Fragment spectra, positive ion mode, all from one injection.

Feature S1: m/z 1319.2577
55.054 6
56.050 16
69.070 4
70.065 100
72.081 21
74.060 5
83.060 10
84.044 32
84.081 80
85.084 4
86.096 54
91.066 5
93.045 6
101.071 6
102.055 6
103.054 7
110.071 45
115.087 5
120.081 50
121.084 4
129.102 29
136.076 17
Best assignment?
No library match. No formula scored well. By mass alone: 136.076 C8H10NO+, 129.102 C6H13N2O+, 120.081 C8H10N+, 110.071 C5H8N3+, 103.054 C8H7+, 102.055 C4H8NO2+, 101.071 C4H9N2O+, 93.045 C5H5N2+, 86.096 C5H12N+, 84.081 C5H10N+, 84.044 C4H6NO+, 83.060 C4H7N2+, 74.060 C3H8NO+, 72.081 C4H10N+, 70.065 C4H8N+, 56.050 C3H6N+, 55.054 C4H7+. Retention time: 283 s.

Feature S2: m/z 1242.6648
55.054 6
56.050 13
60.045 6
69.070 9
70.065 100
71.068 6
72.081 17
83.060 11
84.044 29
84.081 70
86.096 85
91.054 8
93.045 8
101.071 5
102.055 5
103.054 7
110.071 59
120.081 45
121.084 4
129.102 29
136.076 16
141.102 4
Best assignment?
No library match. No formula scored well. By mass alone: 136.076 C8H10NO+, 129.102 C6H13N2O+, 120.081 C8H10N+, 110.071 C5H8N3+, 103.054 C8H7+, 93.045 C5H5N2+, 91.054 C7H7+, 86.096 C5H12N+, 84.081 C5H10N+, 84.044 C4H6NO+, 83.060 C4H7N2+, 72.081 C4H10N+, 70.065 C4H8N+, 69.070 C5H9+, 60.045 C2H6NO+, 56.050 C3H6N+, 55.054 C4H7+. Retention time: 282 s.

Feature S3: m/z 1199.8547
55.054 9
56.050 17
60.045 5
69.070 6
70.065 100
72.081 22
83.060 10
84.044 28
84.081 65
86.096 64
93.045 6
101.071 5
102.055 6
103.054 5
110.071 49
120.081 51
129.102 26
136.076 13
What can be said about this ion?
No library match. No formula scored well. By mass alone: 136.076 C8H10NO+, 129.102 C6H13N2O+, 120.081 C8H10N+, 110.071 C5H8N3+, 102.055 C4H8NO2+, 93.045 C5H5N2+, 86.096 C5H12N+, 84.081 C5H10N+, 84.044 C4H6NO+, 83.060 C4H7N2+, 72.081 C4H10N+, 70.065 C4H8N+, 69.070 C5H9+, 60.045 C2H6NO+, 56.050 C3H6N+, 55.054 C4H7+. Retention time: 282 s.

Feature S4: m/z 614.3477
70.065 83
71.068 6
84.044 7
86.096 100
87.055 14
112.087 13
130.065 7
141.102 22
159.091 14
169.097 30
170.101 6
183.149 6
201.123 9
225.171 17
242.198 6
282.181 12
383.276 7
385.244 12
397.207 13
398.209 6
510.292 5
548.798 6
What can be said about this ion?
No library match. No formula scored well. By mass alone: 169.097 C8H13N2O2+, 159.091 C10H11N2+, 141.102 C7H13N2O+, 130.065 C9H8N+, 112.087 C5H10N3+, 87.055 C3H7N2O+, 86.096 C5H12N+, 84.044 C4H6NO+, 70.065 C4H8N+. Retention time: 276 s.

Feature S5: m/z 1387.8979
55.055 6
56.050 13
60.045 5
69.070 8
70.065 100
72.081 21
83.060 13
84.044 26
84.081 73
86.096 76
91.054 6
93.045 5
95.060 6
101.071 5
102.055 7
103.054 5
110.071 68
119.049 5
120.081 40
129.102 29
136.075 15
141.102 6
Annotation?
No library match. No formula scored well. By mass alone: 141.102 C7H13N2O+, 136.075 C8H10NO+, 129.102 C6H13N2O+, 120.081 C8H10N+, 110.071 C5H8N3+, 103.054 C8H7+, 102.055 C4H8NO2+, 101.071 C4H9N2O+, 95.060 C5H7N2+, 91.054 C7H7+, 86.096 C5H12N+, 84.081 C5H10N+, 84.044 C4H6NO+, 83.060 C4H7N2+, 72.081 C4H10N+, 70.065 C4H8N+, 69.070 C5H9+, 56.050 C3H6N+, 55.055 C4H7+. Retention time: 280 s.

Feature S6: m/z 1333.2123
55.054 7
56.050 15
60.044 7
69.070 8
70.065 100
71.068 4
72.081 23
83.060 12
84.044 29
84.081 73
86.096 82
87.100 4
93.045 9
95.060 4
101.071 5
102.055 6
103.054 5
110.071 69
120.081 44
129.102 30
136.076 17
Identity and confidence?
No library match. No formula scored well. By mass alone: 136.076 C8H10NO+, 129.102 C6H13N2O+, 120.081 C8H10N+, 110.071 C5H8N3+, 102.055 C4H8NO2+, 93.045 C5H5N2+, 86.096 C5H12N+, 84.081 C5H10N+, 84.044 C4H6NO+, 83.060 C4H7N2+, 72.081 C4H10N+, 70.065 C4H8N+, 69.070 C5H9+, 60.044 C2H6NO+, 56.050 C3H6N+, 55.054 C4H7+. Retention time: 281 s.

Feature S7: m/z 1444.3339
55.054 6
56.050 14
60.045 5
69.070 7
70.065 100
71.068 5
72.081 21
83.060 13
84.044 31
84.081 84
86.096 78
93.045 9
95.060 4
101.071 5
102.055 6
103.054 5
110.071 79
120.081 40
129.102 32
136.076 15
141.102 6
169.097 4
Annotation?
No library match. No formula scored well. By mass alone: 141.102 C7H13N2O+, 136.076 C8H10NO+, 129.102 C6H13N2O+, 120.081 C8H10N+, 110.071 C5H8N3+, 102.055 C4H8NO2+, 93.045 C5H5N2+, 86.096 C5H12N+, 84.081 C5H10N+, 84.044 C4H6NO+, 83.060 C4H7N2+, 72.081 C4H10N+, 70.065 C4H8N+, 69.070 C5H9+, 60.045 C2H6NO+, 56.050 C3H6N+, 55.054 C4H7+. Retention time: 281 s.

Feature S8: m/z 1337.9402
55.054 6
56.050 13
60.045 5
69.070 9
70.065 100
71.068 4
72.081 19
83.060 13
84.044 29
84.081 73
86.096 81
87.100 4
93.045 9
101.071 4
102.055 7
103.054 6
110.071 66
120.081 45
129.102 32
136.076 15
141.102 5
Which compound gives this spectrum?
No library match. No formula scored well. By mass alone: 141.102 C7H13N2O+, 136.076 C8H10NO+, 129.102 C6H13N2O+, 120.081 C8H10N+, 110.071 C5H8N3+, 103.054 C8H7+, 102.055 C4H8NO2+, 93.045 C5H5N2+, 86.096 C5H12N+, 84.081 C5H10N+, 84.044 C4H6NO+, 83.060 C4H7N2+, 72.081 C4H10N+, 70.065 C4H8N+, 69.070 C5H9+, 60.045 C2H6NO+, 56.050 C3H6N+, 55.054 C4H7+. Retention time: 279 s.

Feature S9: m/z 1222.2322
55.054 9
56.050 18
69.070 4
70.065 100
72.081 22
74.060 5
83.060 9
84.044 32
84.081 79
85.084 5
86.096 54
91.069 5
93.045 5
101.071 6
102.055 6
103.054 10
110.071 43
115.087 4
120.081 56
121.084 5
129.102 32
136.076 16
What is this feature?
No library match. No formula scored well. By mass alone: 136.076 C8H10NO+, 129.102 C6H13N2O+, 120.081 C8H10N+, 110.071 C5H8N3+, 103.054 C8H7+, 102.055 C4H8NO2+, 101.071 C4H9N2O+, 93.045 C5H5N2+, 86.096 C5H12N+, 84.081 C5H10N+, 84.044 C4H6NO+, 83.060 C4H7N2+, 74.060 C3H8NO+, 72.081 C4H10N+, 70.065 C4H8N+, 56.050 C3H6N+, 55.054 C4H7+. Retention time: 283 s.

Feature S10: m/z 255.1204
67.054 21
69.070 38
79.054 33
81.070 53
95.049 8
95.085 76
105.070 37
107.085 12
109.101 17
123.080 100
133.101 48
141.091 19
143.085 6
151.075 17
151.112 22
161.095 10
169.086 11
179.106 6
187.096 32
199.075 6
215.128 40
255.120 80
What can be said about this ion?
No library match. No formula scored well. By mass alone: 143.085 C11H11+, 141.091 C8H13O2+, 109.101 C8H13+, 105.070 C8H9+, 95.085 C7H11+, 81.070 C6H9+, 79.054 C6H7+, 69.070 C5H9+, 67.054 C5H7+. Retention time: 277 s.

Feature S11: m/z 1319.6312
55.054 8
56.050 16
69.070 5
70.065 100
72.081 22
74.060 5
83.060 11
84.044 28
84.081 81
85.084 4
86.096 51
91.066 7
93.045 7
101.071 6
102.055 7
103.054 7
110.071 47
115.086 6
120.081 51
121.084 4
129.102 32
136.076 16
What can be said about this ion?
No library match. No formula scored well. By mass alone: 136.076 C8H10NO+, 129.102 C6H13N2O+, 120.081 C8H10N+, 115.086 C5H11N2O+, 110.071 C5H8N3+, 103.054 C8H7+, 102.055 C4H8NO2+, 101.071 C4H9N2O+, 93.045 C5H5N2+, 86.096 C5H12N+, 84.081 C5H10N+, 84.044 C4H6NO+, 83.060 C4H7N2+, 72.081 C4H10N+, 70.065 C4H8N+, 56.050 C3H6N+, 55.054 C4H7+. Retention time: 283 s.

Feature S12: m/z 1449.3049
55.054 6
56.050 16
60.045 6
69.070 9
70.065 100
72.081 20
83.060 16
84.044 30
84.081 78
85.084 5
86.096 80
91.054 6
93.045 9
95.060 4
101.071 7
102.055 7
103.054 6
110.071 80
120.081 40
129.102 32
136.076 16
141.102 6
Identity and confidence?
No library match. No formula scored well. By mass alone: 141.102 C7H13N2O+, 136.076 C8H10NO+, 129.102 C6H13N2O+, 120.081 C8H10N+, 110.071 C5H8N3+, 103.054 C8H7+, 102.055 C4H8NO2+, 101.071 C4H9N2O+, 93.045 C5H5N2+, 91.054 C7H7+, 86.096 C5H12N+, 84.081 C5H10N+, 84.044 C4H6NO+, 83.060 C4H7N2+, 72.081 C4H10N+, 70.065 C4H8N+, 69.070 C5H9+, 60.045 C2H6NO+, 56.050 C3H6N+, 55.054 C4H7+. Retention time: 280 s.

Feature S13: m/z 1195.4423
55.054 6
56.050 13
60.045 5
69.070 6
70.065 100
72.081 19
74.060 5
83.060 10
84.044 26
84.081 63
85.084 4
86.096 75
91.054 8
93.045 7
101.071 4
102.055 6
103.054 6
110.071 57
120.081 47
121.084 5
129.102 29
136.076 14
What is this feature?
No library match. No formula scored well. By mass alone: 136.076 C8H10NO+, 129.102 C6H13N2O+, 120.081 C8H10N+, 110.071 C5H8N3+, 103.054 C8H7+, 102.055 C4H8NO2+, 93.045 C5H5N2+, 91.054 C7H7+, 86.096 C5H12N+, 84.081 C5H10N+, 84.044 C4H6NO+, 83.060 C4H7N2+, 72.081 C4H10N+, 70.065 C4H8N+, 69.070 C5H9+, 56.050 C3H6N+, 55.054 C4H7+. Retention time: 281 s.

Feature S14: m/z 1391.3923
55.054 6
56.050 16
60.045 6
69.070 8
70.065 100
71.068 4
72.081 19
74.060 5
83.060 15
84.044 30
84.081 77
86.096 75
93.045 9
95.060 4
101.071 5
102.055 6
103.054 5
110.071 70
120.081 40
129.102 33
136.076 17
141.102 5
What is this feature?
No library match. No formula scored well. By mass alone: 136.076 C8H10NO+, 129.102 C6H13N2O+, 120.081 C8H10N+, 110.071 C5H8N3+, 102.055 C4H8NO2+, 101.071 C4H9N2O+, 93.045 C5H5N2+, 86.096 C5H12N+, 84.081 C5H10N+, 84.044 C4H6NO+, 83.060 C4H7N2+, 72.081 C4H10N+, 70.065 C4H8N+, 69.070 C5H9+, 60.045 C2H6NO+, 56.050 C3H6N+, 55.054 C4H7+. Retention time: 280 s.

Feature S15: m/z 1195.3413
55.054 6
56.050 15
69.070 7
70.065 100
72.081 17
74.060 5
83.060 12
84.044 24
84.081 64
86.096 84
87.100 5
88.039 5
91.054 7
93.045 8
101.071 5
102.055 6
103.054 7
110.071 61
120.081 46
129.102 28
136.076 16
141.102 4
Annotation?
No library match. No formula scored well. By mass alone: 136.076 C8H10NO+, 129.102 C6H13N2O+, 120.081 C8H10N+, 110.071 C5H8N3+, 103.054 C8H7+, 102.055 C4H8NO2+, 101.071 C4H9N2O+, 93.045 C5H5N2+, 91.054 C7H7+, 86.096 C5H12N+, 84.081 C5H10N+, 84.044 C4H6NO+, 83.060 C4H7N2+, 72.081 C4H10N+, 70.065 C4H8N+, 69.070 C5H9+, 56.050 C3H6N+, 55.054 C4H7+. Retention time: 280 s.

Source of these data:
Organism or sample type: Mus musculus
MS platform: Q Exactive
Sample: material: blood serum; extract: 70% methanol
Study: BAAT knockout mouse metabolome
Tags: Mouse, bile acid, BAAT
